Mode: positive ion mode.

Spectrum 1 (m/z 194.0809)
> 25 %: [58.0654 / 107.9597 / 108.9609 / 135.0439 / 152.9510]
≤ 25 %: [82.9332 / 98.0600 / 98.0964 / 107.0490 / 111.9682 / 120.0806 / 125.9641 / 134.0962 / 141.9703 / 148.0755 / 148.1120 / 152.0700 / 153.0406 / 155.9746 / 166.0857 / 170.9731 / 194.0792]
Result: The ion is C10H12NO3+. Eluted at 6.0 min.

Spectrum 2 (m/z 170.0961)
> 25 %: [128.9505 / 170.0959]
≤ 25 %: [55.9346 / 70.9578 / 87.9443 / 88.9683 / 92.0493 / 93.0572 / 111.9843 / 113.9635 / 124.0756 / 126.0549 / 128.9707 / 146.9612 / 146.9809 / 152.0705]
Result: The ion is C12H12N+. Eluted at 6.1 min.

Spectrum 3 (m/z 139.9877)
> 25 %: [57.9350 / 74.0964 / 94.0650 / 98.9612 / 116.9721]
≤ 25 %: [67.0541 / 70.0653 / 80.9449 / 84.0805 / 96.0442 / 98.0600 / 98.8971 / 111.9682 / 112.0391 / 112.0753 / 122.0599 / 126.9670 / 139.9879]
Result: Likely inorganic or metal-containing ion. A better scan would help confirm this. Estimated probability 0.78. Eluted at 6.1 min.

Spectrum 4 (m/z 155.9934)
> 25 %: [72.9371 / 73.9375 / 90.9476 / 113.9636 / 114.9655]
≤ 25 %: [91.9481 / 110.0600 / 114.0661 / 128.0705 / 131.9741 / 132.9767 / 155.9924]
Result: Likely inorganic or metal-containing ion. Estimated probability 0.80. Eluted at 6.3 min.

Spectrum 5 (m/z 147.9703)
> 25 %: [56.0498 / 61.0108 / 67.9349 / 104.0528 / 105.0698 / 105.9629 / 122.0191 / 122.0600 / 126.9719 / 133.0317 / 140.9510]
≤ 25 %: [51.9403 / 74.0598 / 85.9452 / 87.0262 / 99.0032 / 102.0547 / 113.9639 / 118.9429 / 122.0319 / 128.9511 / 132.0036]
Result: Not annotated. Eluted at 6.3 min.

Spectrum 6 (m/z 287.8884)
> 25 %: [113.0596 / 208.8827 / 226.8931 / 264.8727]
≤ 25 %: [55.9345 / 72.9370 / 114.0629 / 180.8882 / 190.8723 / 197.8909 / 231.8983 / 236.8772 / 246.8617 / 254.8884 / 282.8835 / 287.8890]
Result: Likely inorganic or metal-containing ion. Estimated probability 0.80. Eluted at 6.3 min.

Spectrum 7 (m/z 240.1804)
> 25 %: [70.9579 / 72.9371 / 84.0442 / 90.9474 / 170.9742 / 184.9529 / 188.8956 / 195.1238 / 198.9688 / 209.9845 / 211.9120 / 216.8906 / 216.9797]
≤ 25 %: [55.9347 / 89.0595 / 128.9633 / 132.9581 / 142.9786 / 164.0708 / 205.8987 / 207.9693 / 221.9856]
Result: Neutral losses: C2H7N to 195.1238. Eluted at 6.6 min.

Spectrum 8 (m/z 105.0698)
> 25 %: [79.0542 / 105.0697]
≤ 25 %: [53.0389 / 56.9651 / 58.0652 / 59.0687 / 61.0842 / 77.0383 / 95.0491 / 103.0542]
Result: The ion is C8H9+. Eluted at 6.9 min.

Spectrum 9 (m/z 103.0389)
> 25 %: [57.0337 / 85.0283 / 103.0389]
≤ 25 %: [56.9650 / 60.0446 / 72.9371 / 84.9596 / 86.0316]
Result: Tentative composition C4H7O3+. Estimated probability 0.58. Eluted at 7.2 min.
Fragment ions: 57.0337 = C3H5O+ (loss of CH2O2); 85.0283 = C4H5O2+ (loss of H2O); 103.0389 = C4H7O3+ (precursor)

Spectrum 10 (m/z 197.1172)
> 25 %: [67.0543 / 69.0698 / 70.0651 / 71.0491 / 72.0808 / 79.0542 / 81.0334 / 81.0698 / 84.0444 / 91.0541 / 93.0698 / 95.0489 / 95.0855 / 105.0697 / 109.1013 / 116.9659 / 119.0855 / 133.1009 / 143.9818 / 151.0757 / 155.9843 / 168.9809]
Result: Neutral losses: C2H6O to 151.0757, CH2O2 + H2O to 133.1009. Small ions: 151.0757 C9H11O2+, 133.1009 C10H13+, 119.0855 C9H11+, 109.1013 C8H13+, 105.0697 C8H9+, 95.0855 C7H11+, 95.0489 C6H7O+, 93.0698 C7H9+, 91.0541 C7H7+, 81.0698 C6H9+, 81.0334 C5H5O+, 79.0542 C6H7+, 72.0808 C4H10N+, 71.0491 C4H7O+, 69.0698 C5H9+, 67.0543 C5H7+. Eluted at 7.3 min.

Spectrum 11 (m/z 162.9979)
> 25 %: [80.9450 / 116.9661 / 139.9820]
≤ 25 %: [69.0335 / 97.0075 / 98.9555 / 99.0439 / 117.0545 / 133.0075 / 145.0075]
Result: Likely inorganic or metal-containing ion. A better scan would help confirm this. Estimated probability 0.78. Eluted at 7.5 min.

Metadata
Instrument: Q Exactive
Run type: blank
Method: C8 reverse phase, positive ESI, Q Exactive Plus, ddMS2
Study: Mice GIMap Stomach Positive
